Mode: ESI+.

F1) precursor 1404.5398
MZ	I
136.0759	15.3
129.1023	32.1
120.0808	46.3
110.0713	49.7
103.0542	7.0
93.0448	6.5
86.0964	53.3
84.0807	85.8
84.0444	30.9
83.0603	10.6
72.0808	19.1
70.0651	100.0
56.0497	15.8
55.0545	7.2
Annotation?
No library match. No formula scored well. Low-mass fragments fit 129.1023 C6H13N2O+, 120.0808 C8H10N+, 110.0713 C5H8N3+, 86.0964 C5H12N+, 84.0807 C5H10N+, 84.0444 C4H6NO+, 72.0808 C4H10N+, 70.0651 C4H8N+. Observed at 4.8 min.

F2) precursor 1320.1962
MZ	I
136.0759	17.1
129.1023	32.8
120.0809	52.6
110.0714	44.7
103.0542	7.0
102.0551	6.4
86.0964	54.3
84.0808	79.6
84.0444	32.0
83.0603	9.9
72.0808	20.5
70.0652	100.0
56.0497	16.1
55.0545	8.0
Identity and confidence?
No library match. No formula scored well. Low-mass fragments fit 129.1023 C6H13N2O+, 120.0809 C8H10N+, 110.0714 C5H8N3+, 86.0964 C5H12N+, 84.0808 C5H10N+, 84.0444 C4H6NO+, 72.0808 C4H10N+, 70.0652 C4H8N+. Observed at 4.8 min.

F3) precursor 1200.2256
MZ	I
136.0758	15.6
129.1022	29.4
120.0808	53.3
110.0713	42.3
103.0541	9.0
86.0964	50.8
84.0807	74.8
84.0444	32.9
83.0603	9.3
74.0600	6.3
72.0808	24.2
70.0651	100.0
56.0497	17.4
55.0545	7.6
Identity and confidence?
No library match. No formula scored well. Low-mass fragments fit 129.1022 C6H13N2O+, 120.0808 C8H10N+, 110.0713 C5H8N3+, 86.0964 C5H12N+, 84.0807 C5H10N+, 84.0444 C4H6NO+, 72.0808 C4H10N+, 70.0651 C4H8N+. Observed at 4.8 min.

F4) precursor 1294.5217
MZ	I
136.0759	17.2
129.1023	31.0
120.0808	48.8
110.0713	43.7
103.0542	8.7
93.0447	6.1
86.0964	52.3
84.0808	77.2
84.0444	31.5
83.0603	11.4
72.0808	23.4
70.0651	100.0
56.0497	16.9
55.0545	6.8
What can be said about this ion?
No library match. No formula scored well. Low-mass fragments fit 129.1023 C6H13N2O+, 120.0808 C8H10N+, 110.0713 C5H8N3+, 86.0964 C5H12N+, 84.0808 C5H10N+, 84.0444 C4H6NO+, 72.0808 C4H10N+, 70.0651 C4H8N+. Observed at 4.8 min.

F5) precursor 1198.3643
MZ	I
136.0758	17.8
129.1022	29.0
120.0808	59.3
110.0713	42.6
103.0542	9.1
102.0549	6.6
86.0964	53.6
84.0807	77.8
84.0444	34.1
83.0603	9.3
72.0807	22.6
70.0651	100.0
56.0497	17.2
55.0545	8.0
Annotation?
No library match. No formula scored well. Low-mass fragments fit 129.1022 C6H13N2O+, 120.0808 C8H10N+, 110.0713 C5H8N3+, 86.0964 C5H12N+, 84.0807 C5H10N+, 84.0444 C4H6NO+, 72.0807 C4H10N+, 70.0651 C4H8N+. Observed at 4.8 min.

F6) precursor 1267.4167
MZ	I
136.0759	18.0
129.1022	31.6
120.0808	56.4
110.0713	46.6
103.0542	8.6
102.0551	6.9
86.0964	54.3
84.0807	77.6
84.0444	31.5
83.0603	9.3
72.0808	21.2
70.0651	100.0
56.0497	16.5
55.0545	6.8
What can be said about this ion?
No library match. No formula scored well. Low-mass fragments fit 129.1022 C6H13N2O+, 120.0808 C8H10N+, 110.0713 C5H8N3+, 86.0964 C5H12N+, 84.0807 C5H10N+, 84.0444 C4H6NO+, 72.0808 C4H10N+, 70.0651 C4H8N+. Observed at 4.8 min.

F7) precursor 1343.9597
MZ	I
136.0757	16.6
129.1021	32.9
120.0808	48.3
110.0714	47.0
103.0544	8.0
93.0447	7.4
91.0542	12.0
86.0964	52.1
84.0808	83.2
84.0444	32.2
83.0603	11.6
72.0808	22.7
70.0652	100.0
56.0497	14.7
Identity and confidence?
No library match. No formula scored well. Low-mass fragments fit 129.1021 C6H13N2O+, 120.0808 C8H10N+, 110.0714 C5H8N3+, 86.0964 C5H12N+, 84.0808 C5H10N+, 84.0444 C4H6NO+, 72.0808 C4H10N+, 70.0652 C4H8N+. Observed at 4.8 min.

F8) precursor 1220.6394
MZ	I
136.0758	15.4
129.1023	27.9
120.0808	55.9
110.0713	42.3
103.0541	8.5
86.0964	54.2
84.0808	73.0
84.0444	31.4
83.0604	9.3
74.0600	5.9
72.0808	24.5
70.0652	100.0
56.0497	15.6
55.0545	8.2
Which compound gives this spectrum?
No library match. No formula scored well. Low-mass fragments fit 129.1023 C6H13N2O+, 120.0808 C8H10N+, 110.0713 C5H8N3+, 86.0964 C5H12N+, 84.0808 C5H10N+, 84.0444 C4H6NO+, 72.0808 C4H10N+, 70.0652 C4H8N+. Observed at 4.8 min.

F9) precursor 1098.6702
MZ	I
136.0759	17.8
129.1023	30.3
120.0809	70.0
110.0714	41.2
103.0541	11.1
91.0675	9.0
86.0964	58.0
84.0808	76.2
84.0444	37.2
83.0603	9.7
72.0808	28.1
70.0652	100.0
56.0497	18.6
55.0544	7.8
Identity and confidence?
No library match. No formula scored well. Low-mass fragments fit 129.1023 C6H13N2O+, 120.0809 C8H10N+, 110.0714 C5H8N3+, 86.0964 C5H12N+, 84.0808 C5H10N+, 84.0444 C4H6NO+, 72.0808 C4H10N+, 70.0652 C4H8N+. Observed at 4.8 min.

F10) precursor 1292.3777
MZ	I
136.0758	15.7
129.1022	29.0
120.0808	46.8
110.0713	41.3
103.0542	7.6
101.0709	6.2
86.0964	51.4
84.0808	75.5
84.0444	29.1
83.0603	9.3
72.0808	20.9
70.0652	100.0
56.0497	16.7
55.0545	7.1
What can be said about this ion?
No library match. No formula scored well. Low-mass fragments fit 129.1022 C6H13N2O+, 120.0808 C8H10N+, 110.0713 C5H8N3+, 86.0964 C5H12N+, 84.0808 C5H10N+, 84.0444 C4H6NO+, 72.0808 C4H10N+, 70.0652 C4H8N+. Observed at 4.8 min.

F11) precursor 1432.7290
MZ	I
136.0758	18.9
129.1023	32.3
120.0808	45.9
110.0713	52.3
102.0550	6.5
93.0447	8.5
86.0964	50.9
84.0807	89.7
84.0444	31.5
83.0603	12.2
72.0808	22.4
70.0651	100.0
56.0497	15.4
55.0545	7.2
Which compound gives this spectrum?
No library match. No formula scored well. Low-mass fragments fit 129.1023 C6H13N2O+, 120.0808 C8H10N+, 110.0713 C5H8N3+, 86.0964 C5H12N+, 84.0807 C5H10N+, 84.0444 C4H6NO+, 72.0808 C4H10N+, 70.0651 C4H8N+. Observed at 4.8 min.

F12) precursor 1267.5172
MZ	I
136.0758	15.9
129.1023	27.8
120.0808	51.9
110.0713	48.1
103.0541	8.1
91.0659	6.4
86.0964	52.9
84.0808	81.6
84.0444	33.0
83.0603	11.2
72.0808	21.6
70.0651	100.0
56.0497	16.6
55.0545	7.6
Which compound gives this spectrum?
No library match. No formula scored well. Low-mass fragments fit 129.1023 C6H13N2O+, 120.0808 C8H10N+, 110.0713 C5H8N3+, 86.0964 C5H12N+, 84.0808 C5H10N+, 84.0444 C4H6NO+, 72.0808 C4H10N+, 70.0651 C4H8N+. Observed at 4.8 min.

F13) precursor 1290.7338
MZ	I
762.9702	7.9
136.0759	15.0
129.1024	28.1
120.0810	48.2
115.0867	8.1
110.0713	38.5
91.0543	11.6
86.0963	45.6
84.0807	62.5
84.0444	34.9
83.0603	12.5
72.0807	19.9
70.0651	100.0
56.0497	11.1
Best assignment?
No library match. No formula scored well. Low-mass fragments fit 129.1024 C6H13N2O+, 120.0810 C8H10N+, 110.0713 C5H8N3+, 86.0963 C5H12N+, 84.0807 C5H10N+, 84.0444 C4H6NO+, 72.0807 C4H10N+, 70.0651 C4H8N+. Observed at 4.8 min.

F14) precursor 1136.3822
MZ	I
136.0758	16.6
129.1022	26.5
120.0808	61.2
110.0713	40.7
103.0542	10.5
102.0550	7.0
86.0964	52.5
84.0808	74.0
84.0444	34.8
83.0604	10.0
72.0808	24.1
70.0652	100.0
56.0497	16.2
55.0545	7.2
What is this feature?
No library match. No formula scored well. Low-mass fragments fit 129.1022 C6H13N2O+, 120.0808 C8H10N+, 110.0713 C5H8N3+, 86.0964 C5H12N+, 84.0808 C5H10N+, 84.0444 C4H6NO+, 72.0808 C4H10N+, 70.0652 C4H8N+. Observed at 4.8 min.

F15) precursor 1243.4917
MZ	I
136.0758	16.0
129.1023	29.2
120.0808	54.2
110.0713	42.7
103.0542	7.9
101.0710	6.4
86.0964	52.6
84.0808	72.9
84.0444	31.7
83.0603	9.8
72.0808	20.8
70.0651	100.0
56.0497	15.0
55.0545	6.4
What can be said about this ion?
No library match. No formula scored well. Low-mass fragments fit 129.1023 C6H13N2O+, 120.0808 C8H10N+, 110.0713 C5H8N3+, 86.0964 C5H12N+, 84.0808 C5H10N+, 84.0444 C4H6NO+, 72.0808 C4H10N+, 70.0651 C4H8N+. Observed at 4.8 min.

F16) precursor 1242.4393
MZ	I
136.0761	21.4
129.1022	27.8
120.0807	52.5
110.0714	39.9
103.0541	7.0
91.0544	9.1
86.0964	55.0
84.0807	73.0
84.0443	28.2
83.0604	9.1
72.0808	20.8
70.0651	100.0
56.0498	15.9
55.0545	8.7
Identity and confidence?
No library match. No formula scored well. Low-mass fragments fit 136.0761 C8H10NO+, 129.1022 C6H13N2O+, 120.0807 C8H10N+, 110.0714 C5H8N3+, 86.0964 C5H12N+, 84.0807 C5H10N+, 84.0443 C4H6NO+, 70.0651 C4H8N+. Observed at 4.8 min.

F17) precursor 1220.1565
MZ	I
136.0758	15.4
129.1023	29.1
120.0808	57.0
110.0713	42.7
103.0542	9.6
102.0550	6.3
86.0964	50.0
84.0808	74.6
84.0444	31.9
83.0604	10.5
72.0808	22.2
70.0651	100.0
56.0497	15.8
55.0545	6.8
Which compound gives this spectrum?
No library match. No formula scored well. Low-mass fragments fit 129.1023 C6H13N2O+, 120.0808 C8H10N+, 110.0713 C5H8N3+, 86.0964 C5H12N+, 84.0808 C5H10N+, 84.0444 C4H6NO+, 72.0808 C4H10N+, 70.0651 C4H8N+. Observed at 4.8 min.

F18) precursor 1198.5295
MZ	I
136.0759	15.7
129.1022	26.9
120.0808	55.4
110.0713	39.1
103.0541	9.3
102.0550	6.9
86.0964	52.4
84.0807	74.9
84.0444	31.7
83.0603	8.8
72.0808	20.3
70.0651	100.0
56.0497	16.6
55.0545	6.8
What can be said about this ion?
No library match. No formula scored well. Low-mass fragments fit 129.1022 C6H13N2O+, 120.0808 C8H10N+, 110.0713 C5H8N3+, 86.0964 C5H12N+, 84.0807 C5H10N+, 84.0444 C4H6NO+, 72.0808 C4H10N+, 70.0651 C4H8N+. Observed at 4.8 min.

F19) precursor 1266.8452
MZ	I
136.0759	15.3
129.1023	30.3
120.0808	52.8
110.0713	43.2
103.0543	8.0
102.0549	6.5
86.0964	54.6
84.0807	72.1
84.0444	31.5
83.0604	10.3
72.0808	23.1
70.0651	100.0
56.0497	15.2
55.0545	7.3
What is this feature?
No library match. No formula scored well. Low-mass fragments fit 129.1023 C6H13N2O+, 120.0808 C8H10N+, 110.0713 C5H8N3+, 86.0964 C5H12N+, 84.0807 C5H10N+, 84.0444 C4H6NO+, 72.0808 C4H10N+, 70.0651 C4H8N+. Observed at 4.8 min.

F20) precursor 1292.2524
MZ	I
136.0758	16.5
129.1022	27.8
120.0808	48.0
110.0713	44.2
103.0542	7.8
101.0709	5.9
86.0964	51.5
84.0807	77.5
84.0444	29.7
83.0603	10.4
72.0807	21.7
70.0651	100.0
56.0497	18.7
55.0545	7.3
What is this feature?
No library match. No formula scored well. Low-mass fragments fit 129.1022 C6H13N2O+, 120.0808 C8H10N+, 110.0713 C5H8N3+, 86.0964 C5H12N+, 84.0807 C5H10N+, 84.0444 C4H6NO+, 72.0807 C4H10N+, 70.0651 C4H8N+. Observed at 4.8 min.

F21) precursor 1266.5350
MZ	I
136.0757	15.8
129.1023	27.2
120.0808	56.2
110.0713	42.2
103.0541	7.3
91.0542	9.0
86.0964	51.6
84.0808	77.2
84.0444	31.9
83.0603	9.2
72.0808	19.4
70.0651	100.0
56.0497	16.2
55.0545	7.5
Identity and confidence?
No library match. No formula scored well. Low-mass fragments fit 129.1023 C6H13N2O+, 120.0808 C8H10N+, 110.0713 C5H8N3+, 86.0964 C5H12N+, 84.0808 C5H10N+, 84.0444 C4H6NO+, 72.0808 C4H10N+, 70.0651 C4H8N+. Observed at 4.8 min.

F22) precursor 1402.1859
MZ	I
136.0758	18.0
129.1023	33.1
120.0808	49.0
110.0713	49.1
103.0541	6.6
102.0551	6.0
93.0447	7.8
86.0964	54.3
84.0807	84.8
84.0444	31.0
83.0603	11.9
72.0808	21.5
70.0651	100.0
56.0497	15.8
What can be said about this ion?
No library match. No formula scored well. Low-mass fragments fit 129.1023 C6H13N2O+, 120.0808 C8H10N+, 110.0713 C5H8N3+, 86.0964 C5H12N+, 84.0807 C5H10N+, 84.0444 C4H6NO+, 72.0808 C4H10N+, 70.0651 C4H8N+. Observed at 4.8 min.

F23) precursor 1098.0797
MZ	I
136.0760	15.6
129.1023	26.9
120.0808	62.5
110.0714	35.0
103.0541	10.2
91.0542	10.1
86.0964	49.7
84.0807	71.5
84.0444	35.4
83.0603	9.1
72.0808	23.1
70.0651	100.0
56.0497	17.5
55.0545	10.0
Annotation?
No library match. No formula scored well. Low-mass fragments fit 129.1023 C6H13N2O+, 120.0808 C8H10N+, 110.0714 C5H8N3+, 86.0964 C5H12N+, 84.0807 C5H10N+, 84.0444 C4H6NO+, 72.0808 C4H10N+, 70.0651 C4H8N+. Observed at 4.8 min.

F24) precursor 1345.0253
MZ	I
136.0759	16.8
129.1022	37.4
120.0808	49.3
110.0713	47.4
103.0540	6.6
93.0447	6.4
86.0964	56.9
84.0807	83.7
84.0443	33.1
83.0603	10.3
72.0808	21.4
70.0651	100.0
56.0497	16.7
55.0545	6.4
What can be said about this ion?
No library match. No formula scored well. Low-mass fragments fit 129.1022 C6H13N2O+, 120.0808 C8H10N+, 110.0713 C5H8N3+, 86.0964 C5H12N+, 84.0807 C5H10N+, 84.0443 C4H6NO+, 72.0808 C4H10N+, 70.0651 C4H8N+. Observed at 4.8 min.

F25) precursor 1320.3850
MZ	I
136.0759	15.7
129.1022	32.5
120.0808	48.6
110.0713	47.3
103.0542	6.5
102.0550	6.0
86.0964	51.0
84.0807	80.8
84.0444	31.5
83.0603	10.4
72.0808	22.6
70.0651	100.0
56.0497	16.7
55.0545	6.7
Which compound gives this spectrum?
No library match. No formula scored well. Low-mass fragments fit 129.1022 C6H13N2O+, 120.0808 C8H10N+, 110.0713 C5H8N3+, 86.0964 C5H12N+, 84.0807 C5H10N+, 84.0444 C4H6NO+, 72.0808 C4H10N+, 70.0651 C4H8N+. Observed at 4.9 min.

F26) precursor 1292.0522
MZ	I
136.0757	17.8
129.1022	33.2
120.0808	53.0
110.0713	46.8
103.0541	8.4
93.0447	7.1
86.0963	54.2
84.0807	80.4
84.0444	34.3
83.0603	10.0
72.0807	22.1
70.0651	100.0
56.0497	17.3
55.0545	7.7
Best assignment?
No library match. No formula scored well. Low-mass fragments fit 129.1022 C6H13N2O+, 120.0808 C8H10N+, 110.0713 C5H8N3+, 86.0963 C5H12N+, 84.0807 C5H10N+, 84.0444 C4H6NO+, 72.0807 C4H10N+, 70.0651 C4H8N+. Observed at 4.9 min.

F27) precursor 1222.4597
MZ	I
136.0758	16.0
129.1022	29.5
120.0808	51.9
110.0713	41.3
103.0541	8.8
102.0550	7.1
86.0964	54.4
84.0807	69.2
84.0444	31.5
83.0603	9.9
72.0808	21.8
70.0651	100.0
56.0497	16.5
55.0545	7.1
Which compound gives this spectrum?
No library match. No formula scored well. Low-mass fragments fit 129.1022 C6H13N2O+, 120.0808 C8H10N+, 110.0713 C5H8N3+, 86.0964 C5H12N+, 84.0807 C5H10N+, 84.0444 C4H6NO+, 72.0808 C4H10N+, 70.0651 C4H8N+. Observed at 4.9 min.

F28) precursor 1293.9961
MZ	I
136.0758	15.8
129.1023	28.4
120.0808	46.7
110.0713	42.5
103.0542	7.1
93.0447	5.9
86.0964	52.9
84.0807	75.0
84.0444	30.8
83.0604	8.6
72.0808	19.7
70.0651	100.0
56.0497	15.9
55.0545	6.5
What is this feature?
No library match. No formula scored well. Low-mass fragments fit 129.1023 C6H13N2O+, 120.0808 C8H10N+, 110.0713 C5H8N3+, 86.0964 C5H12N+, 84.0807 C5H10N+, 84.0444 C4H6NO+, 72.0808 C4H10N+, 70.0651 C4H8N+. Observed at 4.9 min.

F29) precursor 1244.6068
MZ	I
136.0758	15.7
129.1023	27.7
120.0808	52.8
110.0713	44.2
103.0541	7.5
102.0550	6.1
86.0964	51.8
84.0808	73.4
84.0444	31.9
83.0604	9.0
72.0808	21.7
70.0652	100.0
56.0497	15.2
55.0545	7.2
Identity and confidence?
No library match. No formula scored well. Low-mass fragments fit 129.1023 C6H13N2O+, 120.0808 C8H10N+, 110.0713 C5H8N3+, 86.0964 C5H12N+, 84.0808 C5H10N+, 84.0444 C4H6NO+, 72.0808 C4H10N+, 70.0652 C4H8N+. Observed at 4.9 min.

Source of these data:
Species: Mus musculus
Instrument: Q Exactive
Preparation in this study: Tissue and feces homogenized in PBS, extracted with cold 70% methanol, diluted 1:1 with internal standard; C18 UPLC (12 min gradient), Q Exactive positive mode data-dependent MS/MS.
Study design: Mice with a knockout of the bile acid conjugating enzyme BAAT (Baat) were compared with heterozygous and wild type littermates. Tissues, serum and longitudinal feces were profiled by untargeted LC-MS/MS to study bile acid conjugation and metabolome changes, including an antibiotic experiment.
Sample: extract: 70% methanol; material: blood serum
Dataset: BAAT knockout mouse metabolome
Repository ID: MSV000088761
